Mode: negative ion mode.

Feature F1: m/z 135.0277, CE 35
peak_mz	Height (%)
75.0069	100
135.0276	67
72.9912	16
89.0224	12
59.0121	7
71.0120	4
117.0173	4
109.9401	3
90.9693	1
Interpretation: Precursor loses CH2O2 to 89.0224, C2H4O2 to 75.0069. RT = 6.6 min

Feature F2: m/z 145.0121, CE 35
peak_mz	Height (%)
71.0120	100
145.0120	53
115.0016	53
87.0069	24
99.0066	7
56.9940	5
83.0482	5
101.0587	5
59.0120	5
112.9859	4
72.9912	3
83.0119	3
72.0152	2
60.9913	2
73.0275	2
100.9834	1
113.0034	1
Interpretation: Precursor loses CH2O to 115.0016, C2H2O3 to 71.0120. RT = 6.6 min

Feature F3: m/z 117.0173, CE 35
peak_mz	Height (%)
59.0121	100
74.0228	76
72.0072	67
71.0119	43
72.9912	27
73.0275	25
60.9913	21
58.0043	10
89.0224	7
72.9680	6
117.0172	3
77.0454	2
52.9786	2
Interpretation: Precursor loses CO2 to 73.0275, CH2O2 to 71.0119. RT = 6.6 min

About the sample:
Organism: Mus musculus
Instrument: Thermo Q Exactive Orbitrap
Health: normal pregnancy (euglycemic)
Genotype: wild type dam
Treatment: 13C-glucose infusion of dam for 3 hours
Time: embryonic day 18
Material: fetal brain
Run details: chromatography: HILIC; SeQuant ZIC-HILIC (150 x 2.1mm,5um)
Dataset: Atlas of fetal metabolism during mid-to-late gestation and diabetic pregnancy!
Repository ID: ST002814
